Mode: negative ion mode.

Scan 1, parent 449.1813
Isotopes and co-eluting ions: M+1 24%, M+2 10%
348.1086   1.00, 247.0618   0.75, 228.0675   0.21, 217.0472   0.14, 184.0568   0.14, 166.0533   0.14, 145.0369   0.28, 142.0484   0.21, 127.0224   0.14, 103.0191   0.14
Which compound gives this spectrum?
Not annotated. Observed at 263 s.

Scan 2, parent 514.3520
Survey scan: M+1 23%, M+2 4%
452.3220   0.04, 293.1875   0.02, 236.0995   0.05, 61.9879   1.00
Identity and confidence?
Ranked ion formulas (unconfirmed): C24H53NO8P-, score 0.25. Observed at 261 s.

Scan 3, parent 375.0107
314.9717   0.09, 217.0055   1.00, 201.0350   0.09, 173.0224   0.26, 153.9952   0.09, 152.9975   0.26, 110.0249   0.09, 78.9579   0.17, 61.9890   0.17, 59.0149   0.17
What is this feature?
Fragments with one fitting formula: 59.0149 C2H3O2-. Ranked ion formulas (unconfirmed): C16H11N2O5S2-, score 0.33; C12H11N2O10S-, score 0.16. Observed at 259 s.

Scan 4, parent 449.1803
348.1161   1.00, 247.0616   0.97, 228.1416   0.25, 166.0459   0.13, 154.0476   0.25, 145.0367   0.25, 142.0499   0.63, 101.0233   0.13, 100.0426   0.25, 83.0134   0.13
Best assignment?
Fragments with one fitting formula: 100.0426 C4H6NO2-. Observed at 262 s.

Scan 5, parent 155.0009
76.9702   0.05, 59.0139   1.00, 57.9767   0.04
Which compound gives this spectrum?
Ranked ion formulas (unconfirmed): C3H7O5S-, score 0.76. The first would be C3H8O5S as [M-H]-. If C3H7O5S-: fragments: 76.9702 CHO2S-, 59.0139 C2H3O2-. Observed at 262 s.

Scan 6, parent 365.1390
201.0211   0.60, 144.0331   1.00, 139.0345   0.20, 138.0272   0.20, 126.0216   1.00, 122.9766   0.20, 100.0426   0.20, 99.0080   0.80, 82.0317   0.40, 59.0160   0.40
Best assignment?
Fragments with one fitting formula: 100.0426 C4H6NO2-, 82.0317 C4H4NO-. Observed at 260 s.

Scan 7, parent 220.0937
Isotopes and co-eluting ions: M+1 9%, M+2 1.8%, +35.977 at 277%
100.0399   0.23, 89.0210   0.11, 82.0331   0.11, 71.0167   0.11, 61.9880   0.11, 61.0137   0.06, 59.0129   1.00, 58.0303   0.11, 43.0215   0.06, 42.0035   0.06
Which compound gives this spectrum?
Fragments with one fitting formula: 59.0129 C2H3O2-, 58.0303 C2H4NO-. Ranked ion formulas (unconfirmed): C7H14N3O5-, score 0.16. Observed at 265 s.

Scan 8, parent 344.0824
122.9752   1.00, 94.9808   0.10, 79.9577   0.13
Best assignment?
Ranked ion formulas (unconfirmed): C14H18NO7S-, score 0.16; C11H22NO7S2-, score 0.10. Observed at 264 s.

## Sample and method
Species: Haliotis discus hannai
Mass spectrometer: ABI Sciex 5600 TripleTOF
This injection: treatment: 31 °C acute heat for 3 hours; method: negative ion mode, HILIC; material: hepatopancreas; acclimation: 30 °C for 62 days; chromatography: HILIC; Acquity UPLC BEH Amide (100 x 2.1mm, 1.7µm); heat exposure: group H exposure to 31°C for 3hours
Project: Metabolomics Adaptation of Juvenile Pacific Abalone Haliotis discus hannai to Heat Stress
